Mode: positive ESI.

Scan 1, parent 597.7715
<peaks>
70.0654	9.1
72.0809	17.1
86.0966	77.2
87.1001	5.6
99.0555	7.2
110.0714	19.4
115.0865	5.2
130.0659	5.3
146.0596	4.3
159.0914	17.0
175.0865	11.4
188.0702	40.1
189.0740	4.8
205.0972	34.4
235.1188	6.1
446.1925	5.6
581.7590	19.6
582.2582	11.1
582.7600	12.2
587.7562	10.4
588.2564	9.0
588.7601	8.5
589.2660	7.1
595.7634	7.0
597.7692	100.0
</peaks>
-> By mass alone: 159.0914 C10H11N2+, 130.0659 C9H8N+, 115.0865 C5H11N2O+, 99.0555 C4H7N2O+, 86.0966 C5H12N+, 72.0809 C4H10N+, 70.0654 C4H8N+. tR 394 s.

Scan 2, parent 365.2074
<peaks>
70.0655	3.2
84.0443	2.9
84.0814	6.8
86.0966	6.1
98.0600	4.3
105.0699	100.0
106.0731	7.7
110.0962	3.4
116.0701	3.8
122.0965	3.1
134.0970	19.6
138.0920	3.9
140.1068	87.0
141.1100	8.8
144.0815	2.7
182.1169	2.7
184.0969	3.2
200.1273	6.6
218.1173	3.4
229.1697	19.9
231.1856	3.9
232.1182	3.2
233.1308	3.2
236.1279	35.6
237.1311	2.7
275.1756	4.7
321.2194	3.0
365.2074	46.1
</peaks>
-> Candidate ion formulas, none certain: C19H29N2O5+ (93% of fragment height). Top candidate: [M+H]+ of C19H28N2O5. If C19H29N2O5+: main product ions: 275.1756 C16H23N2O2+, 236.1279 C13H18NO3+, 229.1697 C15H21N2+, 200.1273 C10H18NO3+, 140.1068 C8H14NO+, 134.0970 C9H12N+, 105.0699 C8H9+, 98.0600 C5H8NO+, 86.0966 C5H12N+, 84.0814 C5H10N+. tR 386 s.

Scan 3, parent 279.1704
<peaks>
84.0812	5.1 C5H10N+
94.0650	7.7 C6H8N+
105.0699	18.6 C8H9+
148.1131	7.6 C10H14N+
150.1279	26.5 C10H16N+
189.1395	15.8 C12H17N2+ (C3H6O3 lost)
233.1646	7.2 C14H21N2O+ (CH2O2 lost)
235.1445	27.9 C13H19N2O2+ (C2H4O lost)
277.1911	19.0
279.1699	100.0 precursor
</peaks>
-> Best ion formula, uncertain: C15H23N2O3+. (p = 0.71). tR 416 s.
Ranked candidates for C15H22N2O3 [M+H]+: CC1OC(C)C(c2nc3c([nH]2)CCCC3C(=O)O)C1C, p=17%; CC1OC(C)C(c2nc3c([nH]2)CC(C(=O)O)CC3)C1C, p=3%; other, p=80%

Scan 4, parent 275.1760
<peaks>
84.0806	4.4 C5H10N+
101.0603	5.5 C5H9O2+
105.0697	17.9 C8H9+
147.1028	6.0
148.1118	5.8 C10H14N+
162.1277	23.2 C11H16N+
229.1698	16.1 C15H21N2+ (CH2O2 lost)
231.1862	12.7 C15H23N2+ (CO2 lost)
273.1945	6.7
275.1752	100.0 precursor
</peaks>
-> Best ion formula, uncertain: C16H23N2O2+. (p = 0.66). tR 418 s.

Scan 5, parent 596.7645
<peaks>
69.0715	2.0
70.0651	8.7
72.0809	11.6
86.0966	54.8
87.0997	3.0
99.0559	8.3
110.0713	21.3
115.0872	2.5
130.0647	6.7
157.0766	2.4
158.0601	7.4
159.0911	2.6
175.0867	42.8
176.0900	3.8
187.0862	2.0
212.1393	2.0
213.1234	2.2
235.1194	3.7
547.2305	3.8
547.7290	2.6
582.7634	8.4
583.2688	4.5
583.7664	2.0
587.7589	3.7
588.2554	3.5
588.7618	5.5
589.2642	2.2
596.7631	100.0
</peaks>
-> By mass alone: 130.0647 C9H8N+, 99.0559 C4H7N2O+, 86.0966 C5H12N+, 72.0809 C4H10N+, 70.0651 C4H8N+. tR 410 s.

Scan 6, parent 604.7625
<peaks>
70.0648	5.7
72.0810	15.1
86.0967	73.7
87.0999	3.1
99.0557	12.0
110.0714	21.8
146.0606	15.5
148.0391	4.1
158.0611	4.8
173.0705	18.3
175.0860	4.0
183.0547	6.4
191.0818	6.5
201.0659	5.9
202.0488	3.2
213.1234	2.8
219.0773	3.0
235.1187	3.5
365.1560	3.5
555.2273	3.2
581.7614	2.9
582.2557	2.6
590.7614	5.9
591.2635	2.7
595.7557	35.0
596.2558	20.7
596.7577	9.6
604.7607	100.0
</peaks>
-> By mass alone: 99.0557 C4H7N2O+, 86.0967 C5H12N+, 72.0810 C4H10N+, 70.0648 C4H8N+. tR 377 s.

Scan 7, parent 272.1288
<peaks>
70.0651	4.9 C4H8N+
84.0810	6.5 C5H10N+
86.0967	12.7 C5H12N+
93.0705	6.4 C7H9+
103.0539	6.9 C8H7+
105.0702	17.8 C8H9+
107.0497	8.3 C7H7O+
121.0648	100.0 C8H9O+
122.0694	9.9
140.0708	6.1 C7H10NO2+
244.1310	8.2
255.1004	7.0 C16H15O3+ (NH3 lost)
</peaks>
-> Likely formula C16H17NO3 ([M+H]+, ion C16H18NO3+). (p = 0.70). tR 347 s.

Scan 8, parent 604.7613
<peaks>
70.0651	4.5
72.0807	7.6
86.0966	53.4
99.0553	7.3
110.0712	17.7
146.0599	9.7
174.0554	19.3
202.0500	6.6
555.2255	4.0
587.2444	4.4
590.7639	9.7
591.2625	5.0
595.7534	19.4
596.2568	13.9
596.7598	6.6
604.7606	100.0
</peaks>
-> By mass alone: 110.0712 C5H8N3+, 99.0553 C4H7N2O+, 86.0966 C5H12N+, 72.0807 C4H10N+, 70.0651 C4H8N+. tR 412 s.

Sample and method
Sample origin: Pseudoalteromonas
MS platform: impact II
Study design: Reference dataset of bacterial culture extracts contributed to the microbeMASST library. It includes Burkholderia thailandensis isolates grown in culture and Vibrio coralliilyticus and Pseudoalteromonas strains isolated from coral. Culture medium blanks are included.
Extract: dried (lyophilized) material
Material: bacterial culture from coral isolate
Keywords: microbeMAAST, Burkholderia, Virbrio
Accession: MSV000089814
